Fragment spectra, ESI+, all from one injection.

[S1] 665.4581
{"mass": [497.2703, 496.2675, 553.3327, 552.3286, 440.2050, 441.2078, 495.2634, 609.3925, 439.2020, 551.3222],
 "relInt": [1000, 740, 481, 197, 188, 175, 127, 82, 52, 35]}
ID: Best ion formula, uncertain: C42H64O4P+. What was isolated is the M+2 isotope of that ion. Observed at 11.1 min.

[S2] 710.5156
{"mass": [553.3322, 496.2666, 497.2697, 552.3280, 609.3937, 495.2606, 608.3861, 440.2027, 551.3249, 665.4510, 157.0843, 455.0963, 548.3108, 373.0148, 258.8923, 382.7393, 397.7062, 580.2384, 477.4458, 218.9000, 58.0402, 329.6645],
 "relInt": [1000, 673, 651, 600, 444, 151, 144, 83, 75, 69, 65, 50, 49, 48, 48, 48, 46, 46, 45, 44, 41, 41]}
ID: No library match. Candidate ion formulas, none certain: C40H72NO9+, score 0.13. Observed at 11.1 min.

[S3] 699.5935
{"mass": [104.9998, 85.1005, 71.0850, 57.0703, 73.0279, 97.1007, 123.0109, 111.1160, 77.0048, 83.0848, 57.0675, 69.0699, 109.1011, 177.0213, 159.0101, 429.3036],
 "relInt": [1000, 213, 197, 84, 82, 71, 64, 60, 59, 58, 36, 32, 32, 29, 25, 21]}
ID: Best ion formula, uncertain: C42H83O5S+. Likely class: Carboxylic acids and derivatives. (p = 0.89). Observed at 11.1 min.
Peak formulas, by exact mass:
- 123.0109 C3H7O3S+
- 111.1160 C8H15+
- 104.9998 C3H5O2S+
- 97.1007 C7H13+
- 85.1005 C6H13+
- 83.0848 C6H11+
- 77.0048 C2H5OS+
- 73.0279 C3H5O2+
- 71.0850 C5H11+
- 57.0703 C4H9+

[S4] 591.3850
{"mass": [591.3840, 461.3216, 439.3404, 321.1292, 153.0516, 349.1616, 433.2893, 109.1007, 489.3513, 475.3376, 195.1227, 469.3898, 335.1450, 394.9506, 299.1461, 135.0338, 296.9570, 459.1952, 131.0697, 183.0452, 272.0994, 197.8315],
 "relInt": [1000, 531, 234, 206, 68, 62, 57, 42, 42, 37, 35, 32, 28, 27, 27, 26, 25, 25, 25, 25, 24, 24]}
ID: Best ion formula, uncertain: C32H56NaO8+. Observed at 11.2 min.
Peak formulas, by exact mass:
- 591.3840 precursor
- 489.3513 C28H50NaO5+
- 469.3898 C28H53O5+
- 433.2893 C24H42NaO5+
- 349.1616 C17H26NaO6+
- 335.1450 C16H24NaO6+
- 321.1292 C15H22NaO6+
- 195.1227 C8H19O5+
- 153.0516 C6H10NaO3+
- 131.0697 C6H11O3+
- 109.1007 C8H13+

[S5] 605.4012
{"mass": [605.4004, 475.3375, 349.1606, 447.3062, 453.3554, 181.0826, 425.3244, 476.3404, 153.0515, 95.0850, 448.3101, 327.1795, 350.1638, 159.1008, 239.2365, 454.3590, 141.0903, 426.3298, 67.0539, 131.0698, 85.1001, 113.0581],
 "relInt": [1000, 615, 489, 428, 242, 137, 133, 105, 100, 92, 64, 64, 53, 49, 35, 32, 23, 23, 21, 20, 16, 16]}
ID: Best ion formula, uncertain: C33H58NaO8+. Observed at 11.2 min.
Peak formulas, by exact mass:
- 605.4004 precursor
- 349.1606 C17H26NaO6+
- 327.1795 C17H27O6+
- 239.2365 C16H31O+
- 181.0826 C8H14NaO3+
- 159.1008 C8H15O3+
- 153.0515 C6H10NaO3+
- 95.0850 C7H11+

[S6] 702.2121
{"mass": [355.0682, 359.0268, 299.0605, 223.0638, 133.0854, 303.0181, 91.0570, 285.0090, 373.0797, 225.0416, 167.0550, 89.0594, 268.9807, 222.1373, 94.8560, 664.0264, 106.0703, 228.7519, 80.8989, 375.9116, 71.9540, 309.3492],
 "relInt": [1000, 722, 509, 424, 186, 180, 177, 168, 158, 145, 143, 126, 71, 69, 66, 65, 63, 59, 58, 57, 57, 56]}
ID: Likely siloxane background ion. (p = 0.95). Observed at 11.3 min.

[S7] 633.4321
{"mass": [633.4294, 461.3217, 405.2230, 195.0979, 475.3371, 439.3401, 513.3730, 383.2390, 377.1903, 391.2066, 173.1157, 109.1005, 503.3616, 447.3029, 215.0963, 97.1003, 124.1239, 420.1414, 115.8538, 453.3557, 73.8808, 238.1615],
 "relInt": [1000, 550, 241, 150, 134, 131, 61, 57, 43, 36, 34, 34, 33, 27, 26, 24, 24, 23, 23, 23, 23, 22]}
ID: Best ion formula, uncertain: C35H62NaO8+. Observed at 11.3 min.
Peak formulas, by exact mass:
- 633.4294 precursor
- 447.3029 C25H44NaO5+
- 405.2230 C21H34NaO6+
- 391.2066 C20H32NaO6+
- 377.1903 C19H30NaO6+
- 195.0979 C9H16NaO3+
- 173.1157 C9H17O3+
- 109.1005 C8H13+
- 97.1003 C7H13+

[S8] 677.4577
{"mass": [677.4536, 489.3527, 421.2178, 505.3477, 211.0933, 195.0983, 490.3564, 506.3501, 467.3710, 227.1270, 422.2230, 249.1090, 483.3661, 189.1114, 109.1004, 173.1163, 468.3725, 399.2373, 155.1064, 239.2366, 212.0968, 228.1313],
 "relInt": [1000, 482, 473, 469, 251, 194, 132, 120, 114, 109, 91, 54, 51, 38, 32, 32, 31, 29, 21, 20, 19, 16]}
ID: Best ion formula, uncertain: C37H66NaO9+. Observed at 11.3 min.
Peak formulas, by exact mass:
- 677.4536 precursor
- 421.2178 C21H34NaO7+
- 399.2373 C21H35O7+
- 249.1090 C12H18NaO4+
- 239.2366 C16H31O+
- 227.1270 C12H19O4+
- 211.0933 C9H16NaO4+
- 195.0983 C9H16NaO3+
- 189.1114 C9H17O4+
- 173.1163 C9H17O3+
- 155.1064 C9H15O2+
- 109.1004 C8H13+

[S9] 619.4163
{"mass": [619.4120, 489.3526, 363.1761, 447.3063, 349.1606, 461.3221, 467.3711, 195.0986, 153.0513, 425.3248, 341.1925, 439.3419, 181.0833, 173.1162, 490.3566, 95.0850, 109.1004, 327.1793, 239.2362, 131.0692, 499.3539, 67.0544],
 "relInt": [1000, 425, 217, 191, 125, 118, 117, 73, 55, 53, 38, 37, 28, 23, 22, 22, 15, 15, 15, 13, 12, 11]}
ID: Best ion formula, uncertain: C34H60NaO8+. Observed at 11.3 min.
Peak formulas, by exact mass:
- 619.4120 precursor
- 439.3419 C26H47O5+
- 363.1761 C18H28NaO6+
- 349.1606 C17H26NaO6+
- 195.0986 C9H16NaO3+
- 181.0833 C8H14NaO3+
- 173.1162 C9H17O3+
- 153.0513 C6H10NaO3+
- 95.0850 C7H11+

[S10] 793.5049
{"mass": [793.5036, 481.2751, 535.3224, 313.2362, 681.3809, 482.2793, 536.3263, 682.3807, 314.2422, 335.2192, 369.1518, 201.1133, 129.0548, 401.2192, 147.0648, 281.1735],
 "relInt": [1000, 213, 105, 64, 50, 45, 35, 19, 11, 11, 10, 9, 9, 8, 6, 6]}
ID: Best ion formula, uncertain: C42H74NaO12+. (p = 0.58). Observed at 11.4 min.
Peak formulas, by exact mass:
- 793.5036 precursor
- 681.3809 C34H58NaO12+
- 313.2362 C18H33O4+
- 129.0548 C6H9O3+
Possible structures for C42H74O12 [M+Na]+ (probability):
- CCCCC(CC)COC(=O)CCCCC(=O)OCC(C)COC(=O)CCCCC(=O)OCC(C)COC(=O)CCCCC(=O)OCC(CC)CCCC (in silico), p=0.11
- something else, p=0.89

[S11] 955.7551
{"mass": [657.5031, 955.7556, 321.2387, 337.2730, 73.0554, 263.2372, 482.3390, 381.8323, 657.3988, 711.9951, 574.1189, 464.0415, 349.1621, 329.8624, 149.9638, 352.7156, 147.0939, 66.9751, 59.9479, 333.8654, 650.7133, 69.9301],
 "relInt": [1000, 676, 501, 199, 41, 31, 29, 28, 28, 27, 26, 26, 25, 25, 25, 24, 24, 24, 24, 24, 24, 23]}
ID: Best ion formula, uncertain: C57H104NaO9+. Observed at 11.5 min.
Peak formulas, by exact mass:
- 955.7556 precursor
- 337.2730 C21H37O3+

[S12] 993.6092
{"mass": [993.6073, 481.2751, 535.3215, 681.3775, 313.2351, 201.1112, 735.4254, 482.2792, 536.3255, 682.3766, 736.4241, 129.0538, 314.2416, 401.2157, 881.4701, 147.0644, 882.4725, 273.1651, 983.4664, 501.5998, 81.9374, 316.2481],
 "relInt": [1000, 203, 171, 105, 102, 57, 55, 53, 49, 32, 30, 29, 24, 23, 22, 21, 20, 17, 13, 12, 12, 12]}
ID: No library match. No confident formula. Observed at 11.5 min.

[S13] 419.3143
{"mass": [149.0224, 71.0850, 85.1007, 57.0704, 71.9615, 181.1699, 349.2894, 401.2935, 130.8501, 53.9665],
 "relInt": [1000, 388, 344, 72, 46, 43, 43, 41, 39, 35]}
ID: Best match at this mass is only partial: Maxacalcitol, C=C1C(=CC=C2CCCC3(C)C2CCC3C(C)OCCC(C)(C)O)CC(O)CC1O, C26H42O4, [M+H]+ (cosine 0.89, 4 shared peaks). Candidate ion formulas, none certain: C26H43O4+, score 0.84. Top candidate: [M+H]+ of C26H42O4. If C26H43O4+: peaks explained: 149.0224 C8H5O3+, 85.1007 C6H13+, 71.0850 C5H11+, 57.0704 C4H9+. Observed at 11.5 min.

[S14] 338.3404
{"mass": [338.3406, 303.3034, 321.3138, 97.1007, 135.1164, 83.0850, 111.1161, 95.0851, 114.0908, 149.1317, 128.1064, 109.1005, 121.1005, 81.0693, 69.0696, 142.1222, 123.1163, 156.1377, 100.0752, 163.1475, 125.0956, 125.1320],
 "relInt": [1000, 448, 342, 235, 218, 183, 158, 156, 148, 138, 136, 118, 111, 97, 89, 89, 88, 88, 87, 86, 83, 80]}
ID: A weak lead: FA 22:1 amide, C22H43NO, [M+H]+. (p = 0.58). Observed at 11.5 min.
Peak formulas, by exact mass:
- 338.3406 precursor
- 321.3138 C22H41O+
- 303.3034 C22H39+
- 163.1475 C12H19+
- 156.1377 C9H18NO+
- 149.1317 C11H17+
- 142.1222 C8H16NO+
- 135.1164 C10H15+
- 128.1064 C7H14NO+
- 125.1320 C9H17+
- 125.0956 C8H13O+
- 123.1163 C9H15+
- 121.1005 C9H13+
- 114.0908 C6H12NO+
- 111.1161 C8H15+
- 109.1005 C8H13+
- 100.0752 C5H10NO+
- 97.1007 C7H13+
- 95.0851 C7H11+
- 83.0850 C6H11+
- 81.0693 C6H9+
- 69.0696 C5H9+

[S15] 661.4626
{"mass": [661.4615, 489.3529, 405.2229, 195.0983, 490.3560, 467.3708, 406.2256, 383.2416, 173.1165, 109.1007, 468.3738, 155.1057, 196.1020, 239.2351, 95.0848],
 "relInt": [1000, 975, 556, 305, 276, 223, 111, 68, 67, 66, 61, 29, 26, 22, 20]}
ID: Best ion formula, uncertain: C37H66NaO8+. Observed at 11.7 min.
Peak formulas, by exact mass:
- 661.4615 precursor
- 405.2229 C21H34NaO6+
- 195.0983 C9H16NaO3+
- 173.1165 C9H17O3+
- 109.1007 C8H13+

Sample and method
Mass spectrometer: LTQ Orbitrap Elite
Run type: pooled QC
Title: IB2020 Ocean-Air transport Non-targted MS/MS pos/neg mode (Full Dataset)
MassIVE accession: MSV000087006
